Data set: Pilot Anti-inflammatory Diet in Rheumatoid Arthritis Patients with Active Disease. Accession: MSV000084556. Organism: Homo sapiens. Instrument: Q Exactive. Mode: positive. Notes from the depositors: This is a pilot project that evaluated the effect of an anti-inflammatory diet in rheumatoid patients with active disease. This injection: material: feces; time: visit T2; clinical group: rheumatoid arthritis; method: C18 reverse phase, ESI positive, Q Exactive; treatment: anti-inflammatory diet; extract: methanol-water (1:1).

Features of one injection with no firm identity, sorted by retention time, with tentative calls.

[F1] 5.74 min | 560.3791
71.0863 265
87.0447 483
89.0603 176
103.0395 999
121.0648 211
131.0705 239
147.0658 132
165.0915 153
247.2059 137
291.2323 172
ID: [M+NH4]+ of C29H50O9; a weak lead is CCCCCCCCCc1ccc(OCCOCCOCCOCCOCCOCCOCC(=O)O)cc1 or something close to it. (p = 0.52).
Possible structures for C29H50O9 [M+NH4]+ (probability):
0.36 CCCCCCCCCc1ccc(OCCOCCOCCOCCOCCOCCOCC(=O)O)cc1
0.08 CCC(C)CCC(CC)c1ccc(OCCOCCOCCOCCOCCOCCOCC(=O)O)cc1
0.56 not listed
Fragment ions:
71.0863 C5H11+
87.0447 C4H7O2+
89.0603 C4H9O2+
103.0395 C4H7O3+
121.0648 C8H9O+
131.0705 C6H11O3+
147.0658 C6H11O4+
165.0915 C10H13O2+
247.2059 C17H27O+
291.2323 C19H31O2+

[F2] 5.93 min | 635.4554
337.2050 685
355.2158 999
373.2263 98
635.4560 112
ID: Candidate ion formulas, none certain: C36H64N2O5P+ (score 0.17, explains 95%).

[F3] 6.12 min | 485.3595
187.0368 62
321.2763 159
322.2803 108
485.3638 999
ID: Best ion formula, uncertain: C29H50NaO4+. Another ion of the same compound would help confirm this. (p = 0.65).
Fragment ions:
187.0368 C9H8NaO3+
321.2763 C19H38NaO2+
485.3638 precursor

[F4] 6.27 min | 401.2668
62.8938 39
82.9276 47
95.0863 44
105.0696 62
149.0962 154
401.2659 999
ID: Likely formula C23H38O4 ([M+Na]+, ion C23H38NaO4+). Another ion of the same compound would help confirm this. (p = 0.73).
Fragment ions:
95.0863 C7H11+
105.0696 C8H9+
149.0962 C10H13O+
401.2659 precursor

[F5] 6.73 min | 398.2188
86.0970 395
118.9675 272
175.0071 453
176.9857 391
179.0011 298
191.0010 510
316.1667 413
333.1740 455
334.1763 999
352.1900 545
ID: By mass alone: 86.0970 C5H12N+.

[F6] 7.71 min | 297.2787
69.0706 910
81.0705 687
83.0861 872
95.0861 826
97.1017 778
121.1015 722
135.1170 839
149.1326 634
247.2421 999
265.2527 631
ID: A weak lead: FA 18:1 methyl ester, C19H36O2, [M+H]+. (p = 0.65).
Fragment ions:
69.0706 C5H9+
81.0705 C6H9+
83.0861 C6H11+
95.0861 C7H11+
97.1017 C7H13+
121.1015 C9H13+
135.1170 C10H15+
149.1326 C11H17+
247.2421 C18H31+ loss of CH6O2
265.2527 C18H33O+ loss of CH4O

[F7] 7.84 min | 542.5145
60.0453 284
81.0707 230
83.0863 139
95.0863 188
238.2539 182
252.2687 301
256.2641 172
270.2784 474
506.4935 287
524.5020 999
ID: Ion formula C33H68NO4+; adduct and structure open. Likely class: Sphingolipids. (p = 1.00).
Fragment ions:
60.0453 C2H6NO+
81.0707 C6H9+
83.0863 C6H11+
95.0863 C7H11+
238.2539 C16H32N+
252.2687 C17H34N+
256.2641 C16H34NO+
506.4935 C33H64NO2+ loss of 2 H2O

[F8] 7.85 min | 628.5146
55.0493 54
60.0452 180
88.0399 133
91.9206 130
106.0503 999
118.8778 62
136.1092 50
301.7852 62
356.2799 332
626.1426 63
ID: Candidate ion formulas, none certain: C36H70NO7+ (score 0.60, explains 49%). Under C36H70NO7+: peaks explained: 356.2799 C20H38NO4+, 106.0503 C3H8NO3+, 88.0399 C3H6NO2+, 60.0452 C2H6NO+.

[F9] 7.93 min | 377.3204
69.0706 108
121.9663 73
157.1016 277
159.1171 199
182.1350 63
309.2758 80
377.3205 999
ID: Best ion formula, uncertain: C28H41+. (p = 0.79).
Possible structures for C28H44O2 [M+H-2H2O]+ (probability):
0.05 CC(C)C(C)C=CC(C)C1CCC2C3=CC=C4CC(O)C(O)CC4(C)C3CCC21C
0.05 CC1=C(C=CC2=CCCC3(C)C2CCC3C(C)C=CC(C)C(C)C)CC(O)CC1O
0.90 not listed
Fragment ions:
69.0706 C5H9+
157.1016 C12H13+
159.1171 C12H15+
377.3205 precursor

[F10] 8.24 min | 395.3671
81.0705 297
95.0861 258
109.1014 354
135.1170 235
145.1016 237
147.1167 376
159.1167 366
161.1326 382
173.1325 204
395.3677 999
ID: Likely formula C29H50O2 ([M+H-2H2O]+, ion C29H47+). Likely class: Steroids and steroid derivatives. (p = 0.82).
Fragment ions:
81.0705 C6H9+
95.0861 C7H11+
109.1014 C8H13+
135.1170 C10H15+
145.1016 C11H13+
147.1167 C11H15+
159.1167 C12H15+
161.1326 C12H17+
173.1325 C13H17+
395.3677 precursor

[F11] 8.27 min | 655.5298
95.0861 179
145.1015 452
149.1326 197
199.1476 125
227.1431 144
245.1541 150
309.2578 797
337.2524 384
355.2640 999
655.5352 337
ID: Likely formula C42H70O5 ([M+H]+, ion C42H71O5+). Likely class: Steroids and steroid derivatives. (p = 0.84).
Possible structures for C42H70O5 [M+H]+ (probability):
0.15 12-keto lithocholic acid-oleic acid, CCCCCCCCC=CCCCCCCCC(=O)OC1CCC2(C)C(CCC3C2CC(=O)C2(C)C(C(C)CCC(=O)O)CCC32)C1 (in silico)
0.85 not listed
Fragment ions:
95.0861 C7H11+
145.1015 C11H13+
149.1326 C11H17+
227.1431 C16H19O+
245.1541 C16H21O2+
309.2578 C23H33+
337.2524 C24H33O+
355.2640 C24H35O2+
655.5352 precursor

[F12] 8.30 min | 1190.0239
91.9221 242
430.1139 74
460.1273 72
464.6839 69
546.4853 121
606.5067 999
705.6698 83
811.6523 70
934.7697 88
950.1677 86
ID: Ion formula C70H138N2NaO10+; adduct and structure open. Another ion of the same compound would help confirm this. Some main peaks are unassigned, so the spectrum may be mixed.

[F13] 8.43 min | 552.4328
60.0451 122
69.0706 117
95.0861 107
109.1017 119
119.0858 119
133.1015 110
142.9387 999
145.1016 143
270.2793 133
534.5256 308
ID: By mass alone: 145.1016 C11H13+, 133.1015 C10H13+, 119.0858 C9H11+, 109.1017 C8H13+, 95.0861 C7H11+, 69.0706 C5H9+, 60.0451 C2H6NO+.

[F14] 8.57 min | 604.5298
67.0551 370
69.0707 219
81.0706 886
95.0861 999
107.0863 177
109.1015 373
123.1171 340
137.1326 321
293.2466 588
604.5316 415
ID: Likely formula C38H66O4 ([M+NH4]+, ion C38H70NO4+). Likely class: Fatty Acyls. (p = 0.95).
Possible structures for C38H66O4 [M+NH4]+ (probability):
0.05 CCC=CCC=CCC=CCCCCCCCC(=O)OC(C=CCCCCCCCC)CCCCCCCCC(=O)O
0.04 CCCCCCC=CCC=CCCCCCCCC(=O)OC(C=CCC=CCCCCCC)CCCCCCC(=O)O
0.04 CCCCCC=CCC=CCCCCCCCC(=O)OCCOC(=O)CCCCCCCC=CCC=CCCCCC
0.04 CCCCCC(C=CC=CCCCCCCCC(=O)OC)C(C=CC=CCCCCCCCC(=O)OC)CCCCC (in silico)
0.83 not listed
Fragment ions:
67.0551 C5H7+
69.0707 C5H9+
81.0706 C6H9+
95.0861 C7H11+
107.0863 C8H11+
109.1015 C8H13+
123.1171 C9H15+
137.1326 C10H17+
604.5316 precursor

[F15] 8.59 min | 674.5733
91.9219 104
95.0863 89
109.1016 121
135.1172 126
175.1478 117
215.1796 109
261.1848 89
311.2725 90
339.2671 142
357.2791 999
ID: Likely formula C42H72O5 ([M+NH4]+, ion C42H76NO5+). Likely class: Steroids and steroid derivatives. (p = 0.88).
Possible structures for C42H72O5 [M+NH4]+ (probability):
0.16 CCCCCCCCC=CCCCCCCCC(=O)OC1CC2CC(O)CCC2(C)C2CCC3(C)C(C(C)CCC(=O)O)CCC3C12
0.06 CCCCCCCCC=CCCCCCCCC(=O)OC1CCC2(C)C(C1)CC(O)C1C2CCC2(C)C(C(C)CCC(=O)O)CCC12 (in silico)
0.78 not listed
Fragment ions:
95.0863 C7H11+
109.1016 C8H13+
135.1172 C10H15+
175.1478 C13H19+
215.1796 C16H23+
261.1848 C17H25O2+
357.2791 C24H37O2+
